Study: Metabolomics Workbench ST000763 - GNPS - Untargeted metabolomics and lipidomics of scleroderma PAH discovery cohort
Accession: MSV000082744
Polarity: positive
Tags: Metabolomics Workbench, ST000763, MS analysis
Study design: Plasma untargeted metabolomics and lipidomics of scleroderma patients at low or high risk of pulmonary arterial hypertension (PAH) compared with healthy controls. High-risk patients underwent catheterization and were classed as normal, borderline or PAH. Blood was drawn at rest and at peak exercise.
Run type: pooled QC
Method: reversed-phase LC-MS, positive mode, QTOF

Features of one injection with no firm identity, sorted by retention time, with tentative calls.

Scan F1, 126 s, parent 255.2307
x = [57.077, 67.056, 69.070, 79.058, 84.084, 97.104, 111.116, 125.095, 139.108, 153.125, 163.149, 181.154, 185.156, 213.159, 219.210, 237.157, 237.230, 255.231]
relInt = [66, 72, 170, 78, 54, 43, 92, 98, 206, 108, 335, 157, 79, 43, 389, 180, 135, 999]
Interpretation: The ion is C16H31O2+.

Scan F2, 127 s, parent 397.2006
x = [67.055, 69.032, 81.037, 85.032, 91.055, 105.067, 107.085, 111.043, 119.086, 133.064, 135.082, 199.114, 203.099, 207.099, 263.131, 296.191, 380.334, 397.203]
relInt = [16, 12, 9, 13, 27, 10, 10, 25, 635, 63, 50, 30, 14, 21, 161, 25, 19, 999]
annotation = ["", "", "", "", "C7H7+", "", "", "", "C9H11+", "C9H9O+", "", "", "", "", "", "", "", "C24H29O5+ precursor"]
Interpretation: The ion is C24H29O5+. This scan alone may not settle the call.
Possible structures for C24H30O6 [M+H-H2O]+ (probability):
- Dimethyldibenzylidene sorbitol, Cc1ccc(C2OC3COC(c4ccc(C)c(C)c4)OC3C(C(O)CO)O2)cc1C: 0.17
- Cc1ccc(C)c(C2OC3COC(c4cc(C)ccc4C)OC3C(C(O)CO)O2)c1: 0.06
- not listed: 0.77

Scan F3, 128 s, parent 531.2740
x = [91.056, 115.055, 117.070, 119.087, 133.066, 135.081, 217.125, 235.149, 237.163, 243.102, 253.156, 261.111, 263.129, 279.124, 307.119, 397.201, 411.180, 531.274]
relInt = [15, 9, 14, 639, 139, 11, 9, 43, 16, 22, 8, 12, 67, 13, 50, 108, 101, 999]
annotation = ["", "", "", "C9H11+", "C9H9O+", "", "", "C18H19+", "", "", "", "", "C15H19O4+", "", "C16H19O6+", "C24H29O5+", "C24H27O6+", "C33H39O6+ precursor"]
Interpretation: Ion formula probably C33H39O6+. Another ion of the same compound would help confirm this.

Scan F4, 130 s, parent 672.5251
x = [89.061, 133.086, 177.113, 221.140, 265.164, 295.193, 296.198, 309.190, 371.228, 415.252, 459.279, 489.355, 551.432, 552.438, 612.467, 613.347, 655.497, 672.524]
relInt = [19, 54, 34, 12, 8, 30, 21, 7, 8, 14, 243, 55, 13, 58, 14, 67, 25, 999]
annotation = ["", "C6H13O3+", "C8H17O4+", "C10H21O5+", "", "C20H25NO+•", "", "", "", "C18H39O10+", "C20H43O11+", "", "", "C33H60O6+•", "C31H66NO10+ (loss of C3H8O)", "", "C34H71O11+ (loss of NH3)", "C34H74NO11+ precursor"]
Interpretation: Likely formula C34H70O11 ([M+NH4]+, ion C34H74NO11+). Likely class: Organooxygen compounds.
Possible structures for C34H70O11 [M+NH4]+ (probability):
- CCCCCCCCCCCCCCOCCOCCOCCOCCOCCOCCOCCOCCOCCOCCO: 0.35
- CCCCCCCCCCCCC(C)OCCOCCOCCOCCOCCOCCOCCOCCOCCOCCO (in silico): 0.05
- not listed: 0.60

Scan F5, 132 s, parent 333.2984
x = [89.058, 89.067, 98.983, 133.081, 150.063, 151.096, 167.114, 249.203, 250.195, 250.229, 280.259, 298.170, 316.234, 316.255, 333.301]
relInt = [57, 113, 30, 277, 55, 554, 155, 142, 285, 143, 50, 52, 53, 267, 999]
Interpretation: The ion is C19H41O4+. This scan alone may not settle the call.

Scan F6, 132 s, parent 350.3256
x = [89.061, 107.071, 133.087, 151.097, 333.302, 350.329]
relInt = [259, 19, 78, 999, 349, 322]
annotation = ["", "", "", "C6H15O4+", "C19H41O4+ (loss of NH3)", "C19H44NO4+ precursor"]
Interpretation: Tentatively 2-[2-(2-tridecoxyethoxy)ethoxy]ethanol, CCCCCCCCCCCCCOCCOCCOCCO or a related isomer (C19H40O4, [M+NH4]+). Likely class: Organooxygen compounds.
Possible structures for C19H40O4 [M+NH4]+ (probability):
- 2-[2-(2-tridecoxyethoxy)ethoxy]ethanol, CCCCCCCCCCCCCOCCOCCOCCO: 0.51
- not listed: 0.49

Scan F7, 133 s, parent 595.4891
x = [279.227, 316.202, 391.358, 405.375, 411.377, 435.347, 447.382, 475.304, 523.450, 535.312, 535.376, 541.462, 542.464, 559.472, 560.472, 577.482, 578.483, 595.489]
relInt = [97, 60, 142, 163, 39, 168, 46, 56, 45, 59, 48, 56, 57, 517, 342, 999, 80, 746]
annotation = ["", "", "C26H47O2+", "C27H49O2+", "", "C27H47O4+", "C29H51O3+", "", "C36H59O2+ (loss of H8O4)", "", "", "C36H61O3+ (loss of 3 H2O)", "", "C36H63O4+ (loss of 2 H2O)", "", "C36H65O5+ (loss of H2O)", "", "C36H67O6+ precursor"]
Interpretation: Likely formula C36H66O6 ([M+H]+, ion C36H67O6+).

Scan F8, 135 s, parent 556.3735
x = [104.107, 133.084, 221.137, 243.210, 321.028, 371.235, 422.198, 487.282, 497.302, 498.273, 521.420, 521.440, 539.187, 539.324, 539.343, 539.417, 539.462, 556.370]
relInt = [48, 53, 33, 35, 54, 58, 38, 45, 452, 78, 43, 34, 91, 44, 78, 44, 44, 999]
annotation = ["C5H14NO+", "", "", "", "", "", "", "", "C25H47NaO6P+ (loss of C3H9N)", "", "", "", "", "", "", "", "", "C28H56NNaO6P+ precursor"]
Interpretation: Ion formula probably C28H56NNaO6P+.
Possible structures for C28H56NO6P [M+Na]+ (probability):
- CCCCCCCCCCCCCCCCCCC1(COP(=O)([O-])OCC[N+](C)(C)C)CCC(=O)O1: 0.34
- not listed: 0.66

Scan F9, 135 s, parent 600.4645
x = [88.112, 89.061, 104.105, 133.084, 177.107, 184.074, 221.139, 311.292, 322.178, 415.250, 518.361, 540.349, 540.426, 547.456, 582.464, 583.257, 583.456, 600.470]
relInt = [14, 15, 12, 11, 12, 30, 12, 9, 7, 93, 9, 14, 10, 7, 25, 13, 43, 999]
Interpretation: Fragments with one fitting formula: 89.061 C4H9O2+, 88.112 C5H14N+. Commonly read as 89.061 (polyethylene glycol unit), though other structures fit.

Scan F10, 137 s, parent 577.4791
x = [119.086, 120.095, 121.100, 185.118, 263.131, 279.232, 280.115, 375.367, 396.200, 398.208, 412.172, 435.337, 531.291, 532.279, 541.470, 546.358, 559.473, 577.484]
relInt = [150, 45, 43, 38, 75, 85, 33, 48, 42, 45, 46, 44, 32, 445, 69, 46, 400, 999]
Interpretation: The ion is C36H65O5+. This scan alone may not settle the call.

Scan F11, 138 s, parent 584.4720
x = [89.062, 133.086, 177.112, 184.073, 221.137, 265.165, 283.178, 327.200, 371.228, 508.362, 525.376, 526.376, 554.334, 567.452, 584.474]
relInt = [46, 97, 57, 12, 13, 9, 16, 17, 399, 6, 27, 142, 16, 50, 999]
annotation = ["", "C6H13O3+", "C8H17O4+", "", "", "", "", "", "C16H35O9+", "", "", "", "", "C30H63O9+ (loss of NH3)", "C30H66NO9+ precursor"]
Interpretation: Tentatively CCCCCCCCCCCCCCOCCOCCOCCOCCOCCOCCOCCOCCO or a related isomer (C30H62O9, [M+NH4]+).
Possible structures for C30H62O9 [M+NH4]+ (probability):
- CCCCCCCCCCCCCCOCCOCCOCCOCCOCCOCCOCCOCCO: 0.39
- CCCCCCCCCCCCC(C)OCCOCCOCCOCCOCCOCCOCCOCCO (in silico): 0.05
- not listed: 0.56

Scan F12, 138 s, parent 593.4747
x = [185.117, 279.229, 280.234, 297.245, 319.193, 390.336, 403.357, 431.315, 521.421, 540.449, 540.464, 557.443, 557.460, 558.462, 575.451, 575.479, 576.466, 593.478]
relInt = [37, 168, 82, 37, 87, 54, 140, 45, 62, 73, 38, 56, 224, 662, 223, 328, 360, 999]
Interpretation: The ion is C36H65O6+. This scan alone may not settle the call.

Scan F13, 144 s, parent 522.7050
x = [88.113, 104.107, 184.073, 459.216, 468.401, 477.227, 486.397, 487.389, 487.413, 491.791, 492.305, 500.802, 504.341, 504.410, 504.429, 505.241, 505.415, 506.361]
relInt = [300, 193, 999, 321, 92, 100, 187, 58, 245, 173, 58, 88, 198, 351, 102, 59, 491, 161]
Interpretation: Fragments with one fitting formula: 104.107 C5H14NO+, 88.113 C5H14N+. Commonly read as 104.107 (choline), though other structures fit.

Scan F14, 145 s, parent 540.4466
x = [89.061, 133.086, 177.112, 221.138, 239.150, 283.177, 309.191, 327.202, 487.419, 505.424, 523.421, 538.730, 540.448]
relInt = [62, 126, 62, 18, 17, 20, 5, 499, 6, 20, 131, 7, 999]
annotation = ["", "", "", "", "", "", "", "C14H31O8+", "", "", "C28H59O8+ (loss of NH3)", "", "C28H62NO8+ precursor"]
Interpretation: Likely formula C28H58O8 ([M+NH4]+, ion C28H62NO8+).
Possible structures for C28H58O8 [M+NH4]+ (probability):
- CCCCCCCCCCCCCCOCCOCCOCCOCCOCCOCCOCCO: 0.26
- CCCCCCCCCCCCC(C)OCCOCCOCCOCCOCCOCCOCCO (in silico): 0.06
- not listed: 0.68

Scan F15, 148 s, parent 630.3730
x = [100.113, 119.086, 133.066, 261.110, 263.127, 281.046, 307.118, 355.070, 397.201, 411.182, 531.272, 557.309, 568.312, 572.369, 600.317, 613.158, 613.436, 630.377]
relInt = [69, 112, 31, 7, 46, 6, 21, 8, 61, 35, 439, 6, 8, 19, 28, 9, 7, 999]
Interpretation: Fragments with one fitting formula: 119.086 C9H11+, 100.113 C6H14N+.

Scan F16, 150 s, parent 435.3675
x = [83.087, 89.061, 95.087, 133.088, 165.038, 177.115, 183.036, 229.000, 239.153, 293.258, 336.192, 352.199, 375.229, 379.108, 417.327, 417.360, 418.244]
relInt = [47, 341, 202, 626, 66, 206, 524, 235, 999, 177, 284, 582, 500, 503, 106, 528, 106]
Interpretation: Likely formula C24H50O6 ([M+H]+, ion C24H51O6+).

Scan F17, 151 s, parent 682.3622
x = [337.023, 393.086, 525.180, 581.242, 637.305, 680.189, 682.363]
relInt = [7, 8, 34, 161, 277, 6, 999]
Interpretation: Neutral losses: C2H7N to 637.305. Candidate ion formulas, none certain: C31H56NO15+ (score 0.21, explains 94%).

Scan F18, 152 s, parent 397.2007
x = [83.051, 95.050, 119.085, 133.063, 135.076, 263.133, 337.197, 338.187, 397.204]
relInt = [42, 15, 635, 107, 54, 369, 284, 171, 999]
annotation = ["", "", "C9H11+", "", "", "", "", "C22H26O3+•", "C24H29O5+ precursor"]
Interpretation: The ion is C24H29O5+. This scan alone may not settle the call.

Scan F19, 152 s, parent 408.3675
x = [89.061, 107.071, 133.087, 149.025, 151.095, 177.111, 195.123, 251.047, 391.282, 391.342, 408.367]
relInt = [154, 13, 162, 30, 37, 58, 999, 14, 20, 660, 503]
annotation = ["", "", "", "", "", "", "C8H19O5+", "", "", "C22H47O5+ (loss of NH3)", "C22H50NO5+ precursor"]
Interpretation: Tentatively 2-[2-[2-(2-tetradecoxyethoxy)ethoxy]ethoxy]ethanol, CCCCCCCCCCCCCCOCCOCCOCCOCCO or a related isomer (C22H46O5, [M+NH4]+). Likely class: Organooxygen compounds.
Possible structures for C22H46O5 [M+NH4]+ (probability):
- 2-[2-[2-(2-tetradecoxyethoxy)ethoxy]ethoxy]ethanol, CCCCCCCCCCCCCCOCCOCCOCCOCCO: 0.51
- not listed: 0.49

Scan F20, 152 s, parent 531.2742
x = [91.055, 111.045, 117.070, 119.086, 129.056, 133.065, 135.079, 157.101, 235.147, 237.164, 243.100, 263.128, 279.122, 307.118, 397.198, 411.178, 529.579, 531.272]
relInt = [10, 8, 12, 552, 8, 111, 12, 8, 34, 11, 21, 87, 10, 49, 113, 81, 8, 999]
annotation = ["", "", "", "C9H11+", "", "C9H9O+", "", "", "", "", "", "C15H19O4+", "", "C16H19O6+", "C31H25+", "", "", "C33H39O6+ precursor"]
Interpretation: Ion formula probably C33H39O6+. Another ion of the same compound would help confirm this.

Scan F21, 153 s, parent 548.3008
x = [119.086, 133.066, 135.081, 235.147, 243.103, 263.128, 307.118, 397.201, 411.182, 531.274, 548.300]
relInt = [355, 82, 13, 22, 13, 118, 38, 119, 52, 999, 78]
annotation = ["C9H11+", "C9H9O+", "", "", "", "C15H19O4+", "", "C24H29O5+", "C24H27O6+", "C33H39O6+ (loss of NH3)", "C33H42NO6+ precursor"]
Interpretation: Likely formula C33H38O6 ([M+NH4]+, ion C33H42NO6+).

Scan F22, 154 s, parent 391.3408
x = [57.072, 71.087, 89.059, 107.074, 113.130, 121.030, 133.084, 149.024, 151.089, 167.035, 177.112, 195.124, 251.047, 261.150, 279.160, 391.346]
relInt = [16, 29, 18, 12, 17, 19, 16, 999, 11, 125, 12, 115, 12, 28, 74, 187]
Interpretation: The ion is C22H47O5+. This scan alone may not settle the call.

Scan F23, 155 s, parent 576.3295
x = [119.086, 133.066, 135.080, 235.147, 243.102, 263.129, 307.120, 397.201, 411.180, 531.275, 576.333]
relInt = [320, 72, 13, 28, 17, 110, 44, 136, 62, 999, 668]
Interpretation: Neutral losses: C2H7N to 531.275. Fragments with one fitting formula: 119.086 C9H11+. Candidate ion formulas, none certain: C28H51NO9P+ (score 0.39, explains 100%); C35H46NO6+ (score 0.09, explains 100%).

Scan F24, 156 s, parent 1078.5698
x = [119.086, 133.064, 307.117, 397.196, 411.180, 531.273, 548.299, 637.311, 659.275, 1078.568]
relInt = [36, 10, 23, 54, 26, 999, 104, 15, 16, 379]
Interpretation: Ion formula probably C66H80NO12+. Another ion of the same compound would help confirm this. Much of the strong signal is not assigned to this ion.

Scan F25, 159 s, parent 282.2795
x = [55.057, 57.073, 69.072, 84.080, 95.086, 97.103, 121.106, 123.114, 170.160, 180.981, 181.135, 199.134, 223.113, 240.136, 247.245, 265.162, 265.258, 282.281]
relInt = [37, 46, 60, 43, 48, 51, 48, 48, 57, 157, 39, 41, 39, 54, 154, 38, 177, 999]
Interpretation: The ion is C18H36NO+.
